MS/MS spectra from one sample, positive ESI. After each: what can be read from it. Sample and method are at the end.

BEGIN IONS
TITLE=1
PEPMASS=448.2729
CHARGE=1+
81.070 10 C6H9+
93.070 11 C7H9+
95.086 14 C7H11+
109.101 14 C8H13+
122.027 24 C3H8NO2S+
133.065 16 C9H9O+
249.221 20 C17H29O+ loss of C5H13NO5S
277.216 81 C18H29O2+ loss of C4H13NO4S
295.226 31 C18H31O3+ loss of C4H11NO3S
309.242 100 C19H33O3+ loss of C3H9NO3S
END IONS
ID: Ion formula probably C22H42NO6S+. Eluted at 4.1 min.

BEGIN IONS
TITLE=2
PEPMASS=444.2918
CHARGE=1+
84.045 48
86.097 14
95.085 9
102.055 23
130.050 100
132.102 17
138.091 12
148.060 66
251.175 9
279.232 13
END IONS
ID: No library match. No formula scored well. By mass alone: 130.050 C5H8NO3+, 102.055 C4H8NO2+, 95.085 C7H11+, 86.097 C5H12N+, 84.045 C4H6NO+. Commonly read as 84.045 (glutamate or glutamine fragment), though other structures fit. Eluted at 4.1 min.

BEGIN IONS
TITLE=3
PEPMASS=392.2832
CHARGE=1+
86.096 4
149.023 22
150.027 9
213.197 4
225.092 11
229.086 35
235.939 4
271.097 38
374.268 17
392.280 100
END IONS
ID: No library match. No formula scored well. By mass alone: 86.096 C5H12N+. Eluted at 4.1 min.

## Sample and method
Sample origin: Zea mays, Bacillus subtilis
MS platform: Q-Exactive
Preparation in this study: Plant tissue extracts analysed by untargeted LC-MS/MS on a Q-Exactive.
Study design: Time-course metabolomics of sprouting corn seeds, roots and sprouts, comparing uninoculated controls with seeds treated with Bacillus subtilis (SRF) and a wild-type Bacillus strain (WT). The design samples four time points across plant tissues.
Material: seed
Time: time point T1
Study: Corn Time Laps II
MassIVE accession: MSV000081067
